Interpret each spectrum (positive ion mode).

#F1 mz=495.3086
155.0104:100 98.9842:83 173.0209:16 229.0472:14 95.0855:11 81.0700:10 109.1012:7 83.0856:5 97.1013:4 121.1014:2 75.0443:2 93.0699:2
Ion C24H48O8P+, likely [M+H]+ of C24H47O8P; structure open. Elutes at 8.5 min.
Annotated peaks: 229.0472 = C6H14O7P+; 173.0209 = C3H10O6P+; 155.0104 = C3H8O5P+; 109.1012 = C8H13+; 98.9842 = H4O4P+; 95.0855 = C7H11+; 83.0856 = C6H11+; 81.0700 = C6H9+

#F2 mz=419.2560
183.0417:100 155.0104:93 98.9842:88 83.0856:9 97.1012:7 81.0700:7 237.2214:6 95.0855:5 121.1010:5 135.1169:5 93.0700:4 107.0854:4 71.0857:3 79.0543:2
Tentative formulas, best first: C21H40O6P+ 0.67; C26H36NaO3+ 0.10. The first would be C21H39O6P as [M+H]+. Assuming C21H40O6P+: assigned ions: 237.2214 C16H29O+, 183.0417 C5H12O5P+, 155.0104 C3H8O5P+, 98.9842 H4O4P+, 97.1012 C7H13+, 95.0855 C7H11+, 93.0700 C7H9+, 83.0856 C6H11+, 81.0700 C6H9+. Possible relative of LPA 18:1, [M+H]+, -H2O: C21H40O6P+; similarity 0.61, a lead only. Elutes at 8.3 min.

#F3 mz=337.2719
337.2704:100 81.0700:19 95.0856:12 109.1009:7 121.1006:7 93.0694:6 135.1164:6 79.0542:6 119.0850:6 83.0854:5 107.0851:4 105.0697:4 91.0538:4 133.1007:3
By mass alone: 133.1007 C10H13+, 119.0850 C9H11+, 109.1009 C8H13+, 107.0851 C8H11+, 105.0697 C8H9+, 95.0856 C7H11+, 93.0694 C7H9+, 91.0538 C7H7+, 83.0854 C6H11+, 81.0700 C6H9+, 79.0542 C6H7+. Elutes at 9.1 min.

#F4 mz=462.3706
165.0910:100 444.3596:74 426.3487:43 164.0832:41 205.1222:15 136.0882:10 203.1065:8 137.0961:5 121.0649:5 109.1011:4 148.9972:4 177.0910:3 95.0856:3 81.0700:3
Mass differences fit H2O to 444.3596, 2 H2O to 426.3487. Tentative formulas, best first: C25H53NO4P+ 0.61; C27H48N3O3+ 0.36. The first would be C25H52NO4P as [M+H]+. Assuming C25H53NO4P+: peaks explained: 444.3596 C25H51NO3P+, 137.0961 C9H13O+, 121.0649 C8H9O+, 109.1011 C8H13+. Elutes at 9.1 min.

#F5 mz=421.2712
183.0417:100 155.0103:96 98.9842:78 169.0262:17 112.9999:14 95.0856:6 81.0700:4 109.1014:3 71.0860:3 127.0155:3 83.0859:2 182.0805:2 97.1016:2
Best ion formula, uncertain: C21H42O6P+. Elutes at 9.3 min.
Annotated peaks: 183.0417 = C5H12O5P+; 169.0262 = C4H10O5P+; 155.0103 = C3H8O5P+; 112.9999 = CH6O4P+; 98.9842 = H4O4P+; 95.0856 = C7H11+; 81.0700 = C6H9+

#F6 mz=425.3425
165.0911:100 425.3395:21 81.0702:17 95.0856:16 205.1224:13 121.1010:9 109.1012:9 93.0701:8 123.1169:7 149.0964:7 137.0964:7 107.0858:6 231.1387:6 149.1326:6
Tentatively alpha-Tocotrienol, CC(C)=CCCC(C)=CCCC(C)=CCCC1(C)CCc2c(C)c(O)c(C)c(C)c2O1 or a related isomer (C29H44O2, [M+H]+). Likely class: Prenol lipids. Elutes at 8.9 min.
Candidates for C29H44O2 [M+H]+, with the chance of each: 34% alpha-Tocotrienol, CC(C)=CCCC(C)=CCCC(C)=CCCC1(C)CCc2c(C)c(O)c(C)c(C)c2O1; 7% C=CC(=C(C)CCC=C(C)CCCC(C)C)C1(C)CCc2c(C)c(O)c(C)c(C)c2O1; 59% none of these
Annotated peaks: 425.3395 = precursor; 231.1387 = C15H19O2+; 205.1224 = C13H17O2+; 165.0911 = C10H13O2+; 149.1326 = C11H17+; 149.0964 = C10H13O+; 137.0964 = C9H13O+; 123.1169 = C9H15+; 109.1012 = C8H13+; 107.0858 = C8H11+; 95.0856 = C7H11+; 93.0701 = C7H9+; 81.0702 = C6H9+

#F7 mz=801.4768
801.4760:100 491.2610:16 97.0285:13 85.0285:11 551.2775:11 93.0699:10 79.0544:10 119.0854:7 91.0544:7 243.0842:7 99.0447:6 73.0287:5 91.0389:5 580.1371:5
Best ion formula, uncertain: C43H70NaO12+. A better scan would help confirm this. Elutes at 9.6 min.
Annotated peaks: 801.4760 = precursor; 491.2610 = C25H40NaO8+; 243.0842 = C9H16NaO6+; 119.0854 = C9H11+; 99.0447 = C5H7O2+; 97.0285 = C5H5O2+; 93.0699 = C7H9+; 91.0544 = C7H7+; 91.0389 = C3H7O3+; 85.0285 = C4H5O2+; 79.0544 = C6H7+; 73.0287 = C3H5O2+

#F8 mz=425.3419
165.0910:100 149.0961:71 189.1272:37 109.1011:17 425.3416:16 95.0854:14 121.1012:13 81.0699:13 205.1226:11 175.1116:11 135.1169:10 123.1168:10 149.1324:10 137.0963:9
Tentatively alpha-Tocotrienol, CC(C)=CCCC(C)=CCCC(C)=CCCC1(C)CCc2c(C)c(O)c(C)c(C)c2O1 or a related isomer (C29H44O2, [M+H]+). Likely class: Prenol lipids. Elutes at 7.5 min.
Candidates, with the chance of each: 25% alpha-Tocotrienol, CC(C)=CCCC(C)=CCCC(C)=CCCC1(C)CCc2c(C)c(O)c(C)c(C)c2O1 as [M+H]+; 8% CC(C)=CCCC(C)=CCCC(C)=CCCC(C)(O)CCc1c(C)c(O)c(C)c(C)c1O as [M+H-H2O]+; 7% CC(C)=CCCC(C)=CCCC(C)=CCCC(C)(O)CCc1c(C)c(C)c(O)c(O)c1C as [M+H-H2O]+; 5% CC(C)=CCCC(C)=CCCC(C)=CCCC(C)(O)CCc1c(C)c(C)c(C)c(O)c1O as [M+H-H2O]+; 5% C=CC(=C(C)CCC=C(C)CCCC(C)C)C1(C)CCc2c(C)c(O)c(C)c(C)c2O1 as [M+H]+; 50% none of these
Annotated peaks: 425.3416 = precursor; 205.1226 = C13H17O2+; 189.1272 = C13H17O+; 175.1116 = C12H15O+; 165.0910 = C10H13O2+; 149.1324 = C11H17+; 149.0961 = C10H13O+; 137.0963 = C9H13O+; 123.1168 = C9H15+; 109.1011 = C8H13+; 95.0854 = C7H11+; 81.0699 = C6H9+

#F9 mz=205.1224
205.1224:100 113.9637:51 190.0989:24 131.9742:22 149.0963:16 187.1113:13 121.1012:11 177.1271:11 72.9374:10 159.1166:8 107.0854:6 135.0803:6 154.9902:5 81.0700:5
Ion C13H17O2+, likely [M+H]+ of C13H16O2; structure open. A better scan would help confirm this. Elutes at 9.5 min.
Candidates for C13H16O2 [M+H]+, with the chance of each: 39% 2,5,7,8-tetramethyl-2H-chromen-6-ol, Cc1c(C)c2c(c(C)c1O)C=CC(C)O2; 3% 2,2,3,5,6-pentamethyl-1-benzofuran-4-one, CC1=C(C)C(=O)C2=C(C)C(C)(C)OC2=C1; 58% none of these
Annotated peaks: 205.1224 = precursor; 190.0989 = C12H14O2+•; 187.1113 = C13H15O+; 177.1271 = C12H17O+; 159.1166 = C12H15+; 149.0963 = C10H13O+; 135.0803 = C9H11O+; 107.0854 = C8H11+; 81.0700 = C6H9+

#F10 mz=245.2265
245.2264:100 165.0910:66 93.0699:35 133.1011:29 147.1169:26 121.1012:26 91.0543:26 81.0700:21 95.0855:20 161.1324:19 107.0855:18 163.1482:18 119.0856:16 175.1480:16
Ion formula C18H29+; adduct and structure open. Elutes at 10.4 min.
Annotated peaks: 245.2264 = precursor; 175.1480 = C13H19+; 163.1482 = C12H19+; 161.1324 = C12H17+; 147.1169 = C11H15+; 133.1011 = C10H13+; 119.0856 = C9H11+; 107.0855 = C8H11+; 95.0855 = C7H11+; 93.0699 = C7H9+; 91.0543 = C7H7+; 81.0700 = C6H9+

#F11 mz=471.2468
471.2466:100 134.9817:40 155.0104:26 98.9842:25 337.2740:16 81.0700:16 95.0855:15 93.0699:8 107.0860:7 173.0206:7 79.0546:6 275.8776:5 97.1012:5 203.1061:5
Best ion formula, uncertain: C22H41NaO7P+. A better scan would help confirm this. Elutes at 8.0 min.
Candidates for C22H41O7P [M+Na]+, with the chance of each: 27% CCCCCC=CCC=CCCCCCCCC(=O)OCC(O)COP(=O)(O)OC; 4% CCCCCC=CCC=CCCCCCCCC(=O)OC(CO)COP(=O)(O)OC (in silico); 69% none of these
Annotated peaks: 471.2466 = precursor; 337.2740 = C21H37O3+; 203.1061 = C13H15O2+; 134.9817 = CH5NaO4P+; 107.0860 = C8H11+; 97.1012 = C7H13+; 95.0855 = C7H11+; 93.0699 = C7H9+; 81.0700 = C6H9+; 79.0546 = C6H7+

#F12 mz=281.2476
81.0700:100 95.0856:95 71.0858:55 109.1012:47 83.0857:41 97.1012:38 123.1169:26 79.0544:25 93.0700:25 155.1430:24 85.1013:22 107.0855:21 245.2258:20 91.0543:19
Tentatively the lipid FA 18:1;O (C18H34O3, [M+H-H2O]+). Elutes at 9.3 min.
Annotated peaks: 245.2258 = C18H29+; 155.1430 = C10H19O+; 123.1169 = C9H15+; 109.1012 = C8H13+; 107.0855 = C8H11+; 97.1012 = C7H13+; 95.0856 = C7H11+; 93.0700 = C7H9+; 91.0543 = C7H7+; 85.1013 = C6H13+; 83.0857 = C6H11+; 81.0700 = C6H9+; 79.0544 = C6H7+; 71.0858 = C5H11+

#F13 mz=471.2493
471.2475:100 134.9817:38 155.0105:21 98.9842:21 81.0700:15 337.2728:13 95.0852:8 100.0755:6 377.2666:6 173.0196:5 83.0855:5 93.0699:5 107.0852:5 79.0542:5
Tentatively CCCCCC=CCC=CCCCCCCCC(=O)OCC(O)COP(=O)(O)OC or a related isomer (C22H41O7P, [M+Na]+). Likely class: Glycerophospholipids. A better scan would help confirm this. Elutes at 8.0 min.
Candidates for C22H41O7P [M+Na]+, with the chance of each: 35% CCCCCC=CCC=CCCCCCCCC(=O)OCC(O)COP(=O)(O)OC; 5% CCCCCC=CCC=CCCCCCCCC(=O)OC(CO)COP(=O)(O)OC (in silico); 60% none of these
Annotated peaks: 471.2475 = precursor; 377.2666 = C21H38NaO4+; 337.2728 = C21H37O3+; 134.9817 = CH5NaO4P+; 107.0852 = C8H11+; 95.0852 = C7H11+; 93.0699 = C7H9+; 83.0855 = C6H11+; 81.0700 = C6H9+; 79.0542 = C6H7+

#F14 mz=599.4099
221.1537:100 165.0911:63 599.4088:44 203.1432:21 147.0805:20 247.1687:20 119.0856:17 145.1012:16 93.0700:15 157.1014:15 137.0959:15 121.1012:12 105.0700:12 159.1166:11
Best ion formula, uncertain: C40H55O4+. Elutes at 8.2 min.
Annotated peaks: 599.4088 = precursor; 247.1687 = C16H23O2+; 221.1537 = C14H21O2+; 203.1432 = C14H19O+; 165.0911 = C10H13O2+; 159.1166 = C12H15+; 157.1014 = C12H13+; 147.0805 = C10H11O+; 145.1012 = C11H13+; 137.0959 = C9H13O+; 119.0856 = C9H11+; 105.0700 = C8H9+; 93.0700 = C7H9+

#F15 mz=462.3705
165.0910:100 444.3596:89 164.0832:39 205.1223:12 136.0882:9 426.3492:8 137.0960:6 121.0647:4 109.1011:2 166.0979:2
Mass differences fit H2O to 444.3596. Tentative formulas, best first: C25H53NO4P+ 0.57; C27H48N3O3+ 0.39. The first would be C25H52NO4P as [M+H]+. Assuming C25H53NO4P+: main product ions: 444.3596 C25H51NO3P+, 137.0960 C9H13O+, 121.0647 C8H9O+. Elutes at 9.4 min.

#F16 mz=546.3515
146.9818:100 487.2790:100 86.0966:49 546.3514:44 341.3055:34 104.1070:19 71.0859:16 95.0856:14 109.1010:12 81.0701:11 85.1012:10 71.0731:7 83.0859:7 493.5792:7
Ion C26H54NNaO7P+, likely [M+Na]+ of C26H54NO7P; structure open. Elutes at 8.2 min.
Annotated peaks: 546.3514 = precursor; 487.2790 = C23H45NaO7P+; 341.3055 = C21H41O3+; 146.9818 = C2H5NaO4P+; 109.1010 = C8H13+; 104.1070 = C5H14NO+; 95.0856 = C7H11+; 86.0966 = C5H12N+; 85.1012 = C6H13+; 83.0859 = C6H11+; 81.0701 = C6H9+; 71.0859 = C5H11+

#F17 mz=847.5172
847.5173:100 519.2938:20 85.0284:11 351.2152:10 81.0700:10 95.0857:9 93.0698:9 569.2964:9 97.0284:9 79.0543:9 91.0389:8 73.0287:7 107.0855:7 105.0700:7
Ion C45H76NaO13+, likely [M+Na]+ of C45H76O13; structure open. A better scan would help confirm this. Elutes at 8.6 min.
Annotated peaks: 847.5173 = precursor; 569.2964 = C29H45O11+; 351.2152 = C18H32NaO5+; 107.0855 = C8H11+; 105.0700 = C8H9+; 97.0284 = C5H5O2+; 95.0857 = C7H11+; 93.0698 = C7H9+; 91.0389 = C3H7O3+; 85.0284 = C4H5O2+; 81.0700 = C6H9+; 79.0543 = C6H7+; 73.0287 = C3H5O2+

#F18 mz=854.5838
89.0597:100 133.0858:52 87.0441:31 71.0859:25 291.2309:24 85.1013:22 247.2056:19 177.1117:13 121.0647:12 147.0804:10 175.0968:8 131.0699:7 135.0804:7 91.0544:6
Tentatively CCCCCCCCCc1ccc(OCCOCCOCCOCCOCCOCCOCCOCCOCCOCCOCCOCCOCCOCCO)cc1 or a related isomer (C43H80O15, [M+NH4]+). Elutes at 8.3 min.
Candidates for C43H80O15 [M+NH4]+, with the chance of each: 17% CCCCCCCCCc1ccc(OCCOCCOCCOCCOCCOCCOCCOCCOCCOCCOCCOCCOCCOCCO)cc1; 6% CCC(C)CCC(CC)c1ccc(OCCOCCOCCOCCOCCOCCOCCOCCOCCOCCOCCOCCOCCOCCO)cc1; 4% CCCCCCC(C)(C)c1ccc(OCCOCCOCCOCCOCCOCCOCCOCCOCCOCCOCCOCCOCCOCCO)cc1; 73% none of these
Annotated peaks: 291.2309 = C19H31O2+; 247.2056 = C17H27O+; 177.1117 = C8H17O4+; 175.0968 = C8H15O4+; 147.0804 = C10H11O+; 135.0804 = C9H11O+; 133.0858 = C6H13O3+; 131.0699 = C6H11O3+; 121.0647 = C8H9O+; 91.0544 = C7H7+; 89.0597 = C4H9O2+; 87.0441 = C4H7O2+; 85.1013 = C6H13+; 71.0859 = C5H11+

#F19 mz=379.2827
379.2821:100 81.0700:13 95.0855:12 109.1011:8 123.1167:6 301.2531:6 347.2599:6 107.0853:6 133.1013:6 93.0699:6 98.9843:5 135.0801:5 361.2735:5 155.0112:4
Ion C21H40NaO4+, likely [M+Na]+ of C21H40O4; structure open. Likely class: Fatty Acyls. This ion alone may not settle the call. Elutes at 10.0 min.
Annotated peaks: 379.2821 = precursor; 301.2531 = C21H33O+; 135.0801 = C9H11O+; 133.1013 = C10H13+; 123.1167 = C9H15+; 109.1011 = C8H13+; 107.0853 = C8H11+; 95.0855 = C7H11+; 93.0699 = C7H9+; 81.0700 = C6H9+

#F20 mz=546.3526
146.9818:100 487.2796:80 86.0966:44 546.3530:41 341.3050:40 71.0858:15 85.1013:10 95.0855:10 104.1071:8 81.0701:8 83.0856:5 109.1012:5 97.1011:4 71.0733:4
Ion C26H54NNaO7P+, likely [M+Na]+ of C26H54NO7P; structure open. Likely class: Glycerophospholipids. Elutes at 8.2 min.
Annotated peaks: 546.3530 = precursor; 487.2796 = C23H45NaO7P+; 341.3050 = C21H41O3+; 146.9818 = C2H5NaO4P+; 109.1012 = C8H13+; 104.1071 = C5H14NO+; 97.1011 = C7H13+; 95.0855 = C7H11+; 86.0966 = C5H12N+; 85.1013 = C6H13+; 83.0856 = C6H11+; 81.0701 = C6H9+; 71.0858 = C5H11+

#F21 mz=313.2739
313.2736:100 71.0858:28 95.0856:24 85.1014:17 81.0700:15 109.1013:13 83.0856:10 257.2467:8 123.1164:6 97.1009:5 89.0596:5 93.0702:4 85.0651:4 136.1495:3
Probably MG 16:0, C19H38O4, as [M+H-H2O]+. Elutes at 7.4 min.
Annotated peaks: 313.2736 = precursor; 257.2467 = C16H33O2+; 123.1164 = C9H15+; 109.1013 = C8H13+; 97.1009 = C7H13+; 95.0856 = C7H11+; 93.0702 = C7H9+; 85.1014 = C6H13+; 85.0651 = C5H9O+; 83.0856 = C6H11+; 81.0700 = C6H9+; 71.0858 = C5H11+

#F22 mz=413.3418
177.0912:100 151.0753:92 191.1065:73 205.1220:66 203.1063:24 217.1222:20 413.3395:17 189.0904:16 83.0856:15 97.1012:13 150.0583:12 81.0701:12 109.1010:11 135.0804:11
Tentatively CC(C)=CCCC(C)CCCC(C)=CCCC1(C)CCc2cc(O)c(C)c(C)c2O1 or a related isomer (C28H44O2, [M+H]+). Likely class: Prenol lipids. Elutes at 10.0 min.
Candidates for C28H44O2 [M+H]+, with the chance of each: 20% CC(C)=CCCC(C)CCCC(C)=CCCC1(C)CCc2cc(O)c(C)c(C)c2O1; 20% CC(=CCCC1(C)CCc2c(C)c(O)cc(C)c2O1)CCC=C(C)CCCC(C)C; 3% C=CC(C(C)CCC=C(C)CCCC(C)C)C1(C)CCc2c(C)c(O)cc(C)c2O1; 57% none of these
Annotated peaks: 413.3395 = precursor; 217.1222 = C14H17O2+; 205.1220 = C13H17O2+; 203.1063 = C13H15O2+; 191.1065 = C12H15O2+; 189.0904 = C12H13O2+; 177.0912 = C11H13O2+; 151.0753 = C9H11O2+; 135.0804 = C9H11O+; 109.1010 = C8H13+; 97.1012 = C7H13+; 83.0856 = C6H11+; 81.0701 = C6H9+

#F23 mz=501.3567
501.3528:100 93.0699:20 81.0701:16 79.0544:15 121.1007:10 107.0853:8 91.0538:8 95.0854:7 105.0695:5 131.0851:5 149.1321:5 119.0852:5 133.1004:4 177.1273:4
By mass alone: 149.1321 C11H17+, 131.0851 C10H11+, 119.0852 C9H11+, 107.0853 C8H11+, 105.0695 C8H9+, 95.0854 C7H11+, 93.0699 C7H9+, 91.0538 C7H7+, 81.0701 C6H9+, 79.0544 C6H7+. Tentative formulas, best first: C31H49O5+ 0.47. Elutes at 9.7 min.

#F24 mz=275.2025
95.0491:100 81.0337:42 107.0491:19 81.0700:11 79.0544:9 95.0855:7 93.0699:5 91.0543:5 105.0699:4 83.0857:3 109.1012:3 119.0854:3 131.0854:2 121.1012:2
By mass alone: 107.0491 C7H7O+, 95.0855 C7H11+, 95.0491 C6H7O+, 81.0700 C6H9+, 81.0337 C5H5O+, 79.0544 C6H7+. Elutes at 10.1 min.

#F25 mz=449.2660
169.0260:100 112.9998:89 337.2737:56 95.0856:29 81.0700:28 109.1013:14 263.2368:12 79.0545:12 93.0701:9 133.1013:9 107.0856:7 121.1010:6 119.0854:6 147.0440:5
Tentatively CCCCCC=CCC=CCCCCCCCC(=O)OCC(O)COP(=O)(O)OC or a related isomer (C22H41O7P, [M+H]+). Elutes at 8.0 min.
Candidates for C22H41O7P [M+H]+, with the chance of each: 26% CCCCCC=CCC=CCCCCCCCC(=O)OCC(O)COP(=O)(O)OC; 5% CCCCCC=CCC=CCCCCCCCC(=O)OC(CO)COP(=O)(O)OC (in silico); 69% none of these
Annotated peaks: 337.2737 = C21H37O3+; 263.2368 = C18H31O+; 169.0260 = C4H10O5P+; 147.0440 = C9H7O2+; 133.1013 = C10H13+; 119.0854 = C9H11+; 112.9998 = CH6O4P+; 109.1013 = C8H13+; 107.0856 = C8H11+; 95.0856 = C7H11+; 93.0701 = C7H9+; 81.0700 = C6H9+; 79.0545 = C6H7+

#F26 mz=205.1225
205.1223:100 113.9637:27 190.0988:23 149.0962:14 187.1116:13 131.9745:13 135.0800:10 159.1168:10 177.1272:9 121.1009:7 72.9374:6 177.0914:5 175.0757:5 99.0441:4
Ion C13H17O2+, likely [M+H]+ of C13H16O2; structure open. Elutes at 8.9 min.
Candidates for C13H16O2 [M+H]+, with the chance of each: 26% 2,5,7,8-tetramethyl-2H-chromen-6-ol, Cc1c(C)c2c(c(C)c1O)C=CC(C)O2; 4% 2,2,3,5,6-pentamethyl-1-benzofuran-4-one, CC1=C(C)C(=O)C2=C(C)C(C)(C)OC2=C1; 70% none of these
Annotated peaks: 205.1223 = precursor; 190.0988 = C12H14O2+•; 187.1116 = C13H15O+; 177.1272 = C12H17O+; 177.0914 = C11H13O2+; 175.0757 = C11H11O2+; 159.1168 = C12H15+; 149.0962 = C10H13O+; 135.0800 = C9H11O+; 99.0441 = C5H7O2+

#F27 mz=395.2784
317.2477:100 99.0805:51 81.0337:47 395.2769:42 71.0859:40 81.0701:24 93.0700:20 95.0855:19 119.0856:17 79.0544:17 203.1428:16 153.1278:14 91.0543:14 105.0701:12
Best ion formula, uncertain: C23H39O5+. This ion alone may not settle the call. Elutes at 8.1 min.
Annotated peaks: 395.2769 = precursor; 317.2477 = C21H33O2+; 203.1428 = C14H19O+; 153.1278 = C10H17O+; 119.0856 = C9H11+; 105.0701 = C8H9+; 99.0805 = C6H11O+; 95.0855 = C7H11+; 93.0700 = C7H9+; 91.0543 = C7H7+; 81.0701 = C6H9+; 81.0337 = C5H5O+; 79.0544 = C6H7+; 71.0859 = C5H11+

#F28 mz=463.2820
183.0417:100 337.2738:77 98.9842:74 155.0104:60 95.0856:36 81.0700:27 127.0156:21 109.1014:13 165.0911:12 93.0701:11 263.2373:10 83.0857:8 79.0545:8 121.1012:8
Tentatively CCCCCC=CCC=CCCCCCCCC(=O)OCC(O)COP(=O)(O)OCC or a related isomer (C23H43O7P, [M+H]+). Likely class: Glycerophospholipids. Elutes at 8.4 min.
Candidates for C23H43O7P [M+H]+, with the chance of each: 42% CCCCCC=CCC=CCCCCCCCC(=O)OCC(O)COP(=O)(O)OCC; 3% CCCCCC=CCC=CCCCCCCCC(=O)OC(CO)COP(=O)(O)OCC (in silico); 55% none of these
Annotated peaks: 337.2738 = C21H37O3+; 263.2373 = C18H31O+; 183.0417 = C5H12O5P+; 165.0911 = C10H13O2+; 155.0104 = C3H8O5P+; 127.0156 = C2H8O4P+; 109.1014 = C8H13+; 98.9842 = H4O4P+; 95.0856 = C7H11+; 93.0701 = C7H9+; 83.0857 = C6H11+; 81.0700 = C6H9+; 79.0545 = C6H7+

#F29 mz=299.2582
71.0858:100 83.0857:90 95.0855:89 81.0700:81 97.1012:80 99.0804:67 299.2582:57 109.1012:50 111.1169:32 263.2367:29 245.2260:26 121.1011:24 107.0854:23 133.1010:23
Ion C18H35O3+, likely [M+H]+ of C18H34O3; structure open. Elutes at 9.0 min.
Candidates for C18H34O3 [M+H]+, with the chance of each: 30% 9-Oxooctadecanoic acid, CCCCCCCCCC(=O)CCCCCCCC(=O)O; 5% 10-Oxooctadecanoic acid, CCCCCCCCC(=O)CCCCCCCCC(=O)O; 4% FA 18:1+1O, CCCCCCCCC1OC1CCCCCCCC(=O)O; 61% none of these
Annotated peaks: 299.2582 = precursor; 263.2367 = C18H31O+; 245.2260 = C18H29+; 133.1010 = C10H13+; 111.1169 = C8H15+; 109.1012 = C8H13+; 107.0854 = C8H11+; 99.0804 = C6H11O+; 97.1012 = C7H13+; 95.0855 = C7H11+; 83.0857 = C6H11+; 81.0700 = C6H9+; 71.0858 = C5H11+

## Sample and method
The study covers: Homo sapiens, Solanum lycopersicum
Acquired on: Q Exactive
Method: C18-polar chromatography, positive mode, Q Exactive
Extract: 70/30 methanol/water, SPE
Material: mixture of extracts
Group: mixture percent fecal 1_fecal 2_tomato_serum: 20_20_40_20
Study: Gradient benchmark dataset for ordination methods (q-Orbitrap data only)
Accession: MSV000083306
